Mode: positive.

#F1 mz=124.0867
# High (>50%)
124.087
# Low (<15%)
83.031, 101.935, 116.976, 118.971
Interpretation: Likely formula C6H9N3 ([M+H]+, ion C6H10N3+). RT 11.0 min.

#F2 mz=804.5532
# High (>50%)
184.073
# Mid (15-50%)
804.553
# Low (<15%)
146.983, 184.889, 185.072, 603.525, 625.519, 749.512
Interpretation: Likely the lipid PC 38:7 (C46H78NO8P, [M+H]+). A better scan would help confirm this. RT 10.7 min.

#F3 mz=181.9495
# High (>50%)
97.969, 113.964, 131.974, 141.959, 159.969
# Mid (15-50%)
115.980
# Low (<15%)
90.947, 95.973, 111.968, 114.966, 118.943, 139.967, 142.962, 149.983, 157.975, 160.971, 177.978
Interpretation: Reads as inorganic or metal-containing ion. RT 15.0 min.

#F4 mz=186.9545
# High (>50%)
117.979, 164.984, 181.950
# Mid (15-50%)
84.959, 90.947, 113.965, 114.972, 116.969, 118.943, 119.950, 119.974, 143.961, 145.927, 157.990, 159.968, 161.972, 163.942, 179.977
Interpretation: Reads as inorganic or metal-containing ion. RT 15.0 min.

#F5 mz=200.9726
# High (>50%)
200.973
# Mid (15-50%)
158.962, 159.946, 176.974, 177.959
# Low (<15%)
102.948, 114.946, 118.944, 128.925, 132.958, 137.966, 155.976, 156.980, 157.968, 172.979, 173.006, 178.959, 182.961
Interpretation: Reads as inorganic or metal-containing ion. A better scan would help confirm this. RT 14.7 min.

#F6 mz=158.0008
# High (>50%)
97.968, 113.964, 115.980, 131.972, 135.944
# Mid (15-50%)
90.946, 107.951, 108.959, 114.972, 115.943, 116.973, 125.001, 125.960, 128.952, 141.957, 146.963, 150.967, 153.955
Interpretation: Reads as inorganic or metal-containing ion. RT 15.0 min.

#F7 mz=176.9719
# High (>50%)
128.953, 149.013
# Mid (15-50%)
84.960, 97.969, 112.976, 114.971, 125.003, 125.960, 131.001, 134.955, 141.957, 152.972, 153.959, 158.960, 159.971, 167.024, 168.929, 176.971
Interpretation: No confident match or formula. RT 15.0 min.

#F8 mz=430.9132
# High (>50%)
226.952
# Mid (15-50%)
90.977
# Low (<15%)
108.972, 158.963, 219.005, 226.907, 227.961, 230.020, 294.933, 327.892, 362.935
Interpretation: Reads as inorganic or metal-containing ion. RT 14.7 min.

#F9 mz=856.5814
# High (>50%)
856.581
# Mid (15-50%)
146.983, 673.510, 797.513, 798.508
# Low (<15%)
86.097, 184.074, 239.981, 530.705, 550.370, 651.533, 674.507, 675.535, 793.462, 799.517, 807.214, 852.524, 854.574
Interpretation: Peaks explained: 799.517 C45H77NaO8P+, 184.074 C12H10NO+, 146.983 C4H4O4P+, 86.097 C5H12N+. Best ion formula, uncertain: C48H84NNaO8P+. RT 11.2 min.

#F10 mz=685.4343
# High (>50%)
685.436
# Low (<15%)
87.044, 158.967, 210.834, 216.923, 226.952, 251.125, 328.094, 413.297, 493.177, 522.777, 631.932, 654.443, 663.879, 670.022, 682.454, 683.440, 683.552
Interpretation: Best ion formula, uncertain: C42H63NaO4P+. Another ion of the same compound would help confirm this. RT 13.2 min.

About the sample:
Organism or sample type: Mus musculus
Instrument: Bruker impact HD (Q-TOF)
Sample metadata: time: embryonic day 15.5
Data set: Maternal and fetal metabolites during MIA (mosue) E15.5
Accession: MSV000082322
